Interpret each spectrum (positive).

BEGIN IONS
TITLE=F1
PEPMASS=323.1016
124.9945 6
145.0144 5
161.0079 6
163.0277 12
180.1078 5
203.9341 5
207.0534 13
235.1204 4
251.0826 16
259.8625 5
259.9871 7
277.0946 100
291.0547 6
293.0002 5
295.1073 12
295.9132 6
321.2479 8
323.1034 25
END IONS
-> Losses from the precursor: CO to 295.1073, CH2O2 to 277.0946. Best ion formula, uncertain: C18H15N2O4+. A better scan would help confirm this. Retention 1.8 min.

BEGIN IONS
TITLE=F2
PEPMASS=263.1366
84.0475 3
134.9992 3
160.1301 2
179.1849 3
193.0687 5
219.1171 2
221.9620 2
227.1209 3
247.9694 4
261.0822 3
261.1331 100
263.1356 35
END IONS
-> Best ion formula, uncertain: C12H20N2NaO3+. This ion alone may not settle the call. Retention 1.8 min.

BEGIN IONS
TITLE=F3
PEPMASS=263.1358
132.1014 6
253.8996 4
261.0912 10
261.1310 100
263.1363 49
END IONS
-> Best ion formula, uncertain: C12H20N2NaO3+. This ion alone may not settle the call. Retention 1.8 min.

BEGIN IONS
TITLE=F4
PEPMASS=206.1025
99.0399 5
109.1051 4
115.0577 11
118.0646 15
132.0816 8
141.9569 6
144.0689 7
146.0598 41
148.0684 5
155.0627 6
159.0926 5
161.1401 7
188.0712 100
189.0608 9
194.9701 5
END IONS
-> Not annotated. Retention 1.6 min.

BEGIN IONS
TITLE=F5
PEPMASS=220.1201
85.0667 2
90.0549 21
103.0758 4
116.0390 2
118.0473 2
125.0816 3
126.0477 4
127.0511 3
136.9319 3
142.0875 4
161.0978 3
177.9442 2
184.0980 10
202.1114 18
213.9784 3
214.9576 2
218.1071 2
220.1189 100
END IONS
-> Best ion formula, uncertain: C10H14N5O+. A better scan would help confirm this. Retention 0.9 min.

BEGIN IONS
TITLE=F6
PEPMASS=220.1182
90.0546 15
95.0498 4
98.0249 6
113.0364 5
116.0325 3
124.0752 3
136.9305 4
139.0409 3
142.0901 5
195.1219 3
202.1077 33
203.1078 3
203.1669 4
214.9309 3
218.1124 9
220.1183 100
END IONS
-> Losses from the precursor: H2O to 202.1077. [M+H]+ of C9H17NO5; a weak lead is pantothenic acid, CC(C)(CO)C(O)C(=O)NCCC(=O)O or something close to it. Retention 0.9 min.
Ranked candidates for C9H17NO5 [M+H]+: pantothenic acid, CC(C)(CO)C(O)C(=O)NCCC(=O)O (0.43); 2-[(2,4-dihydroxy-3,3-dimethylbutanoyl)amino]propanoic acid, CC(NC(=O)C(O)C(C)(C)CO)C(=O)O (0.03); not listed (0.54)

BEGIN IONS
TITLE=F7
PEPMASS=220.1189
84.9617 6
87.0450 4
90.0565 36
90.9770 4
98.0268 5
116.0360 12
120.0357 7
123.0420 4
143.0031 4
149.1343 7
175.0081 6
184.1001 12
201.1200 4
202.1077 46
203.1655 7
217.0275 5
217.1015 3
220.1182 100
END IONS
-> Losses from the precursor: H2O to 202.1077. The ion is C9H18NO5+. A better scan would help confirm this. Retention 0.8 min.

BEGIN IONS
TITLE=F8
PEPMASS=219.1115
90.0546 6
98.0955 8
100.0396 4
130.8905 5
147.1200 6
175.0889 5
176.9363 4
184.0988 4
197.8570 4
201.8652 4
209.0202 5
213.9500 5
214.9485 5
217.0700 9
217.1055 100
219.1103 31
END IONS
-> Best ion formula, uncertain: C12H15N2O2+. A better scan would help confirm this. Retention 1.0 min.

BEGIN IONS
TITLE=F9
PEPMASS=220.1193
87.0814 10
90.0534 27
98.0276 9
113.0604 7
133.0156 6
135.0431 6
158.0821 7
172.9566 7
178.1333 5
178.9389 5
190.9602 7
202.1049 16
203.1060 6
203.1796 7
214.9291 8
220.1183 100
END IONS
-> Best ion formula, uncertain: C9H18NO5+. A better scan would help confirm this. Retention 0.8 min.

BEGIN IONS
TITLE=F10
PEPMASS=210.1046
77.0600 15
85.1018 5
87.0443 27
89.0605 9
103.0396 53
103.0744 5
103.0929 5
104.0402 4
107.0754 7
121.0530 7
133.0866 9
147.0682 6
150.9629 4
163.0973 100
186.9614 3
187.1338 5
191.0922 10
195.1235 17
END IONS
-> No annotation. Retention 0.9 min.

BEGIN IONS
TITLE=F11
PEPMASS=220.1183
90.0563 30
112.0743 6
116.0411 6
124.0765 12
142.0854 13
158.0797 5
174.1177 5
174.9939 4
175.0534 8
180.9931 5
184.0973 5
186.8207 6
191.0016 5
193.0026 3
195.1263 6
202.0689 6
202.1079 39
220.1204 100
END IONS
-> Losses from the precursor: H2O to 202.1079, 2 H2O to 184.0973. Retention 0.9 min.

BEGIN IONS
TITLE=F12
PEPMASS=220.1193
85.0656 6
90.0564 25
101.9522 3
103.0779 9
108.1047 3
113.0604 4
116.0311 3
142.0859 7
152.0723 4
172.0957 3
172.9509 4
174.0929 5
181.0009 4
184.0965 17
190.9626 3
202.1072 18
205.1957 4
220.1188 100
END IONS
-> Losses from the precursor: H2O to 202.1072. The ion is C9H18NO5+. A better scan would help confirm this. Retention 0.9 min.

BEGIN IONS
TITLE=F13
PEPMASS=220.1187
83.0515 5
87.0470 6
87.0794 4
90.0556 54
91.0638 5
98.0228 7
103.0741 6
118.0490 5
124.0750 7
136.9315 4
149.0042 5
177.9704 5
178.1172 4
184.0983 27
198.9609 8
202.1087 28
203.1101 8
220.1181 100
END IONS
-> Losses from the precursor: H2O to 202.1087, 2 H2O to 184.0983. The ion is C9H18NO5+. A better scan would help confirm this. Retention 0.9 min.

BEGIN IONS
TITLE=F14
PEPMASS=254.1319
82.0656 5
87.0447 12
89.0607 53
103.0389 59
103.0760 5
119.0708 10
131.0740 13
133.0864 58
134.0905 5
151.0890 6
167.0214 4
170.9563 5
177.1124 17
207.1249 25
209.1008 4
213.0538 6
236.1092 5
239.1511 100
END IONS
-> Fragments with one fitting formula: 82.0656 C5H8N+. Retention 1.8 min.

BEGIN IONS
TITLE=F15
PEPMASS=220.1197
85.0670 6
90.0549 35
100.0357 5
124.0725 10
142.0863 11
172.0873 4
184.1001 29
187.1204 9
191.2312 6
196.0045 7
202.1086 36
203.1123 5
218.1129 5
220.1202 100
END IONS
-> Losses from the precursor: H2O to 202.1086. Best ion formula, uncertain: C10H14N5O+. A better scan would help confirm this. Retention 0.9 min.

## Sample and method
Organism: Homo sapiens
Mass spectrometer: maXis
Preparation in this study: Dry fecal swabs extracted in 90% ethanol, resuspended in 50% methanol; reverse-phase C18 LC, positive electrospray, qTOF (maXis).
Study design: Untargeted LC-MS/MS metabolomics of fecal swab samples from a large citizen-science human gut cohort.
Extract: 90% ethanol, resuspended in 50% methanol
Clinical group: healthy
Material: feces
Dataset: AmericanGut3K dataset
Keywords: Fecal
